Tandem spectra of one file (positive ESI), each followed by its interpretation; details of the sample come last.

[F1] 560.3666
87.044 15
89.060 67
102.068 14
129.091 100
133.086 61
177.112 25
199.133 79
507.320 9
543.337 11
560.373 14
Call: Fragments with one fitting formula: 129.091 C7H13O2+, 89.060 C4H9O2+, 87.044 C4H7O2+. RT 277 s.

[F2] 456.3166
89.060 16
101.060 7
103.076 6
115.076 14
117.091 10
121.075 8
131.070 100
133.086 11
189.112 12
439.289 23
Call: Fragments with one fitting formula: 131.070 C6H11O3+, 117.091 C6H13O2+, 115.076 C6H11O2+, 103.076 C5H11O2+, 101.060 C5H9O2+, 89.060 C4H9O2+. RT 282 s.

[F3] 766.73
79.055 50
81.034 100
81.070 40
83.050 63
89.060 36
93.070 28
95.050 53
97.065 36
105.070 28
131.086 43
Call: Fragments with one fitting formula: 131.086 C10H11+, 105.070 C8H9+, 97.065 C6H9O+, 95.050 C6H7O+, 93.070 C7H9+, 89.060 C4H9O2+, 83.050 C5H7O+, 81.070 C6H9+, 81.034 C5H5O+, 79.055 C6H7+. RT 290 s.

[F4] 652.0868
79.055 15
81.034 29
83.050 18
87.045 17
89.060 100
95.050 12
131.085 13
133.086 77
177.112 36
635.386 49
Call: Fragments with one fitting formula: 131.085 C10H11+, 95.050 C6H7O+, 89.060 C4H9O2+, 87.045 C4H7O2+, 83.050 C5H7O+, 81.034 C5H5O+, 79.055 C6H7+. RT 288 s.

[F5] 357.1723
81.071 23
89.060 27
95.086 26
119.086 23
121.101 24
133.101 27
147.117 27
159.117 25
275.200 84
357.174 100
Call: Fragments with one fitting formula: 159.117 C12H15+, 147.117 C11H15+, 121.101 C9H13+, 119.086 C9H11+, 95.086 C7H11+, 89.060 C4H9O2+, 81.071 C6H9+. RT 278 s.

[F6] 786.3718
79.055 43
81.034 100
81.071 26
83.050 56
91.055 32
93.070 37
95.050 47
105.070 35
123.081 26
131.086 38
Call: Fragments with one fitting formula: 131.086 C10H11+, 123.081 C8H11O+, 105.070 C8H9+, 95.050 C6H7O+, 93.070 C7H9+, 91.055 C7H7+, 83.050 C5H7O+, 81.071 C6H9+, 81.034 C5H5O+, 79.055 C6H7+. RT 293 s.

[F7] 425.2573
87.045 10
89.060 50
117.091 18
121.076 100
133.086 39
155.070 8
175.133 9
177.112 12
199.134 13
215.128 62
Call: Fragments with one fitting formula: 155.070 C8H11O3+, 121.076 C7H9N2+, 117.091 C6H13O2+, 89.060 C4H9O2+, 87.045 C4H7O2+. RT 275 s.

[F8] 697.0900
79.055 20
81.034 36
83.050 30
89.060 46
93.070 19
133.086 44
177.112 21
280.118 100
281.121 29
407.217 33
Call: Fragments with one fitting formula: 93.070 C7H9+, 89.060 C4H9O2+, 83.050 C5H7O+, 81.034 C5H5O+, 79.055 C6H7+. RT 292 s.

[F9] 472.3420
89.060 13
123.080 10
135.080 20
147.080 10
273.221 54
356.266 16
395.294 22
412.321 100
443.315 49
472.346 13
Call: Fragments with one fitting formula: 135.080 C9H11O+, 123.080 C8H11O+, 89.060 C4H9O2+. RT 278 s.

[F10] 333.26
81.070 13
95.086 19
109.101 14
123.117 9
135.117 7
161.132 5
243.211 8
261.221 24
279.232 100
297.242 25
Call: Fragments with one fitting formula: 161.132 C12H17+, 135.117 C10H15+, 123.117 C9H15+, 109.101 C8H13+, 95.086 C7H11+, 81.070 C6H9+. RT 282 s.

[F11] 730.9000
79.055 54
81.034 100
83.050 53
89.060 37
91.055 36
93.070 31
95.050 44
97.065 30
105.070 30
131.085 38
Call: Fragments with one fitting formula: 131.085 C10H11+, 105.070 C8H9+, 97.065 C6H9O+, 95.050 C6H7O+, 93.070 C7H9+, 91.055 C7H7+, 89.060 C4H9O2+, 83.050 C5H7O+, 81.034 C5H5O+, 79.055 C6H7+. RT 291 s.

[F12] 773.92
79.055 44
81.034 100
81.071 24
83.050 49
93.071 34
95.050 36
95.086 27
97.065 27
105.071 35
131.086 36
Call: Fragments with one fitting formula: 131.086 C10H11+, 105.071 C8H9+, 97.065 C6H9O+, 95.086 C7H11+, 93.071 C7H9+, 83.050 C5H7O+, 81.034 C5H5O+, 79.055 C6H7+. RT 293 s.

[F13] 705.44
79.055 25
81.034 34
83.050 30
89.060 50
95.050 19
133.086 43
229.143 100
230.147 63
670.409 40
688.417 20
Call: Fragments with one fitting formula: 95.050 C6H7O+, 89.060 C4H9O2+, 83.050 C5H7O+, 81.034 C5H5O+, 79.055 C6H7+. RT 283 s.

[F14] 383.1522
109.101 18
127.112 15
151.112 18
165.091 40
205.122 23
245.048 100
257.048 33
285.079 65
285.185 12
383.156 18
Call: Fragments with one fitting formula: 127.112 C8H15O+, 109.101 C8H13+. RT 284 s.

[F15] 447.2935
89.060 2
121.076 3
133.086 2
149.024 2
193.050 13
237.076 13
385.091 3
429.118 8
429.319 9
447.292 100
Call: Fragments with one fitting formula: 121.076 C7H9N2+, 89.060 C4H9O2+. RT 281 s.

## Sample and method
Source: Homo sapiens
MS platform: Q Exactive
Material: feces
Method: Q Exactive
Data set: AMG SeedGrant
